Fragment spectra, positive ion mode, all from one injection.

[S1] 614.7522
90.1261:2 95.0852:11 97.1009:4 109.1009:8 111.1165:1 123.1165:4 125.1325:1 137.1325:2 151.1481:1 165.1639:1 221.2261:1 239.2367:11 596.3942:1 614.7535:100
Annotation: Small ions: 165.1639 C12H21+, 151.1481 C11H19+, 137.1325 C10H17+, 125.1325 C9H17+, 123.1165 C9H15+, 111.1165 C8H15+, 109.1009 C8H13+, 97.1009 C7H13+, 95.0852 C7H11+. RT 24.0 min.

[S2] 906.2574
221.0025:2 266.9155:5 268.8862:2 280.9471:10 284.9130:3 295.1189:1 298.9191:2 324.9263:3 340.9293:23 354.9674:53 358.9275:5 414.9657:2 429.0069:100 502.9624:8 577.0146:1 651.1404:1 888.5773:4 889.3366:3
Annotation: Likely siloxane background ion. A better scan would help confirm this. RT 24.1 min.

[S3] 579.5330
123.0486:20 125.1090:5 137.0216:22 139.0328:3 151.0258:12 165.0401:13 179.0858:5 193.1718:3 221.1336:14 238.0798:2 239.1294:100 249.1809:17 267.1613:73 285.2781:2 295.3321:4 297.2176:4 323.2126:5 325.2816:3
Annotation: Ion formula C37H71O4+; adduct and structure open. A better scan would help confirm this. RT 24.1 min.

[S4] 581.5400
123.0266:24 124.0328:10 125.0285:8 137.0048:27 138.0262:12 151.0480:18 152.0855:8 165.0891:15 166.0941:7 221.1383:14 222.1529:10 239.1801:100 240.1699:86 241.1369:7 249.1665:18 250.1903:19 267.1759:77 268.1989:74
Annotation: Ion formula C37H71O4+; adduct and structure open. What was isolated is the M+2 isotope of that ion. RT 24.1 min.

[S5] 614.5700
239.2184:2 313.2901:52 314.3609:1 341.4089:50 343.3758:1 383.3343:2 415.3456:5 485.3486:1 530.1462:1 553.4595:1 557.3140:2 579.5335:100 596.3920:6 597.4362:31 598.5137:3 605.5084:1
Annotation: Best ion formula, uncertain: C37H76NO5+. RT 24.1 min.

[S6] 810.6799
264.2012:4 384.3496:2 618.5640:6[C36H76NO6+] 630.5435:100 632.5801:10[C37H78NO6+] 648.5355:44 792.6172:2
Annotation: Tentatively the lipid HexCer 42:1;O3 (C48H93NO9, [M+H-H2O]+). RT 24.2 min.

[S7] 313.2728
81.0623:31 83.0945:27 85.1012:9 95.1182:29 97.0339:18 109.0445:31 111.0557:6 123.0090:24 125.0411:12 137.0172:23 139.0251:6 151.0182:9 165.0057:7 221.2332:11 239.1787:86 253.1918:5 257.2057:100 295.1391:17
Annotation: Best ion formula, uncertain: C19H37O3+. A better scan would help confirm this. Much of the strong signal is not assigned to this ion. RT 24.2 min.

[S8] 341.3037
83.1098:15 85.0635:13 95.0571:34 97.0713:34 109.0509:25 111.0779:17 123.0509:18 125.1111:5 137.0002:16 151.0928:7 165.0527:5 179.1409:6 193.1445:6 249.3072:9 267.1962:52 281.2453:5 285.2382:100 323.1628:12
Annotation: Ion formula C21H41O3+; adduct and structure open. A better scan would help confirm this. Much of the strong signal is not assigned to this ion. RT 24.2 min.

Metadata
MS platform: LTQ Velos ETD
Method: LC-MS/MS lipidomics, positive mode
Run type: pooled QC
Data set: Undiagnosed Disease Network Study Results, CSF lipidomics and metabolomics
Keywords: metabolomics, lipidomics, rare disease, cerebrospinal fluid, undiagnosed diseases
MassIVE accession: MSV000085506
